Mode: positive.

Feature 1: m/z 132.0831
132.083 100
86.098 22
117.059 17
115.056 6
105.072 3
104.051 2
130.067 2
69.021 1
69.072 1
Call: Mass differences fit NH3 to 115.056, HCN to 105.072. Elutes at 4.9 min.

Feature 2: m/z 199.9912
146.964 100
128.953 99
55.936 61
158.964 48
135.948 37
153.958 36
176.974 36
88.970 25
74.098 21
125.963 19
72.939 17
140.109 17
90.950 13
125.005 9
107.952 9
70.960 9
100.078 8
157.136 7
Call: Likely inorganic or metal-containing ion. Elutes at 4.9 min.

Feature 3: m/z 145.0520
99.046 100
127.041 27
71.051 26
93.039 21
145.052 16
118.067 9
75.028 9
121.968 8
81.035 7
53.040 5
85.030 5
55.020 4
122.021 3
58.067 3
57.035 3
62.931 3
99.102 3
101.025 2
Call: Mass differences fit H2O to 127.041, CH2O2 to 99.046, C2H2O3 to 71.051. Elutes at 4.9 min.

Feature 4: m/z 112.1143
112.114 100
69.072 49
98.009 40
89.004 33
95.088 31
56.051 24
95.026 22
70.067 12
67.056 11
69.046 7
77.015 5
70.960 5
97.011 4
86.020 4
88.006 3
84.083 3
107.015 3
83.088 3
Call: Mass differences fit NH3 to 95.088, C3H6 to 70.067, C2H7N to 67.056, C4H8 to 56.051. Elutes at 5.0 min.

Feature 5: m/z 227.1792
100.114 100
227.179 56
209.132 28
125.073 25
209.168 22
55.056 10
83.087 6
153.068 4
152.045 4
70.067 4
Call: Best ion formula, uncertain: C17H23+. Possibly formed in the source. Much of the strong signal is not assigned to this ion. Elutes at 5.0 min.

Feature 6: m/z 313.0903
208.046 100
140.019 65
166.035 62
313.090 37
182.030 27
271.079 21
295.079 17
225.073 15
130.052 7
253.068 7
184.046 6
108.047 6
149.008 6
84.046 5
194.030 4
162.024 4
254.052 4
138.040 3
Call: Tentative formulas, best first: C8H18N4O7P+ (score 0.30, explains 61%); C13H12F3N4O2+ (score 0.14, explains 67%). Elutes at 5.0 min.

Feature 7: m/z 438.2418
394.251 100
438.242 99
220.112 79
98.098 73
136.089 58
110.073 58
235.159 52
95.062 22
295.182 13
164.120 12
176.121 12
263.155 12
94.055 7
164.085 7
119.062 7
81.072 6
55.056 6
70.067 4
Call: Best ion formula, uncertain: C22H36N3O4S+. Elutes at 5.1 min.

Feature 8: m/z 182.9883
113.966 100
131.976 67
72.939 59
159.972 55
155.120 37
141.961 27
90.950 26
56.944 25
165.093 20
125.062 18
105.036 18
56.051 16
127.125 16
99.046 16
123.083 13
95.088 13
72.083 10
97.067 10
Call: Likely inorganic or metal-containing ion. Elutes at 5.2 min.

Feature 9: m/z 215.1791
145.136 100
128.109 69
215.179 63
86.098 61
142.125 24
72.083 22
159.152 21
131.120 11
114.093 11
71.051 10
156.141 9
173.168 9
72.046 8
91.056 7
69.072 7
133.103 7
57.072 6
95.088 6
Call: Best ion formula, uncertain: C16H23+. The call may need more than this one scan. Much of the strong signal is not assigned to this ion. Elutes at 5.2 min.

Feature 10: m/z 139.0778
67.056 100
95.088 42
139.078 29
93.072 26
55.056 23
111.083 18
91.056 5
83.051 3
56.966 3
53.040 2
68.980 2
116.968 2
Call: Mass differences fit CO to 111.083, CO2 to 95.088, CH2O2 to 93.072. Elutes at 5.2 min.

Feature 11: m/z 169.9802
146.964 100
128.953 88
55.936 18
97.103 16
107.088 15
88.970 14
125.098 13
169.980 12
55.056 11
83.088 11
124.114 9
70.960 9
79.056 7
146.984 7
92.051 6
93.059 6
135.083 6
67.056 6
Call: Likely inorganic or metal-containing ion. Elutes at 5.3 min.

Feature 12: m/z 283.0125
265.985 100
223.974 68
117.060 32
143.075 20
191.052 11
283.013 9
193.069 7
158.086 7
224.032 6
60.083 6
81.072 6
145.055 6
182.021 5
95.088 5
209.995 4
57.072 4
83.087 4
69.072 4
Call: Likely metal adduct ion. Elutes at 5.3 min.

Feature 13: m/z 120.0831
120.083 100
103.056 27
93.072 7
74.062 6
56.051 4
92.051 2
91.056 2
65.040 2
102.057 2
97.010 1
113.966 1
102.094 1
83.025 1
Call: Mass differences fit NH3 to 103.056, HCN to 93.072. Elutes at 5.3 min.

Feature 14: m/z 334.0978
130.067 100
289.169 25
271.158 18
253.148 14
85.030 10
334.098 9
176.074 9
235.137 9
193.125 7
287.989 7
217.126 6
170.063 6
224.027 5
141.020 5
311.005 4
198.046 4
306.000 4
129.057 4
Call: Composition C17H17N3NaOS+; not identified further. Another ion of the same compound would help confirm this. Elutes at 5.3 min.

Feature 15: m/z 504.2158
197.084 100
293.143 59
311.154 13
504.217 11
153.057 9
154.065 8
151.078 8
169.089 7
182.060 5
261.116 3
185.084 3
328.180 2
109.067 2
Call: Tentative formulas, best first: C25H34N3O6S+ (score 0.40, explains 88%). Elutes at 5.5 min.

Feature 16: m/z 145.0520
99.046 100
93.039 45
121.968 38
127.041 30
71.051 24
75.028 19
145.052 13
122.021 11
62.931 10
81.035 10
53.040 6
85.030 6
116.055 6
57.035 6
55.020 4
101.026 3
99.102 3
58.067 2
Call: Mass differences fit H2O to 127.041, CH2O2 to 99.046, C2H2O3 to 71.051. Elutes at 5.5 min.

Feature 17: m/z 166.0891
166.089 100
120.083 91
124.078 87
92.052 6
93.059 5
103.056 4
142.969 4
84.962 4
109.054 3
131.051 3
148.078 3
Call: Mass differences fit C2H2O to 124.078, CH2O2 to 120.083. Elutes at 5.5 min.

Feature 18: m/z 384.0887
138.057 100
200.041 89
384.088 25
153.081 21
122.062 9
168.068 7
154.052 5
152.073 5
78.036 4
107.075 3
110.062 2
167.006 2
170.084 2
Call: No confident match or formula. Elutes at 5.6 min.

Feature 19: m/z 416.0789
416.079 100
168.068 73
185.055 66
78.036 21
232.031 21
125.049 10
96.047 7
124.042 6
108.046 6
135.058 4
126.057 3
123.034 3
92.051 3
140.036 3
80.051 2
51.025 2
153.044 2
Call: Unassigned. Elutes at 6.0 min.

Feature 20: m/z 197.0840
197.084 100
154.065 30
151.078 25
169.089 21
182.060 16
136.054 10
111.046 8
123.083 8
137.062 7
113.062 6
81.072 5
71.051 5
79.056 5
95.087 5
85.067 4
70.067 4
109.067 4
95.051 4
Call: Mass differences fit CO to 169.089, CH2O2 to 151.078. Elutes at 6.0 min.

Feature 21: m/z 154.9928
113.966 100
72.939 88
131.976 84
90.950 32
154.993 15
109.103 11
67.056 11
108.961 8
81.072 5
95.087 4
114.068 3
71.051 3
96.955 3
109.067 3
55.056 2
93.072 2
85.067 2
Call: Likely inorganic or metal-containing ion. Elutes at 6.0 min.

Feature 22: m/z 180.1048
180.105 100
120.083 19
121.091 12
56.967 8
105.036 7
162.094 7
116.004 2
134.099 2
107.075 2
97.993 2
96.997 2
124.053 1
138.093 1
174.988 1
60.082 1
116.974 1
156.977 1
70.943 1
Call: Mass differences fit H2O to 162.094, C2H4O2 to 120.083. Elutes at 6.1 min.

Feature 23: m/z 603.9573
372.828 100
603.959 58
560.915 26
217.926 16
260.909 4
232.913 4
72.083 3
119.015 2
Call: Likely inorganic or metal-containing ion. Elutes at 6.1 min.

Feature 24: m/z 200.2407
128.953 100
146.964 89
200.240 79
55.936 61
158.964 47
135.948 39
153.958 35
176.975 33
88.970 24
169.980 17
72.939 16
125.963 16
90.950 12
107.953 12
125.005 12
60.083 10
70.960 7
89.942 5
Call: Likely inorganic or metal-containing ion. Elutes at 6.3 min.

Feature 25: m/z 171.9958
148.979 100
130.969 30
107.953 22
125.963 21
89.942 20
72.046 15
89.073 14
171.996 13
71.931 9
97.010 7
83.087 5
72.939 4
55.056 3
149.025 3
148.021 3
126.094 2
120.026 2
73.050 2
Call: Likely inorganic or metal-containing ion. Elutes at 6.4 min.

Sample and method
Species: Homo sapiens
Study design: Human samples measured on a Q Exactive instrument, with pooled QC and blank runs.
This injection: method: Q Exactive
Project: data grenoble-08-06-2020-blabla
Keywords: chu
Accession: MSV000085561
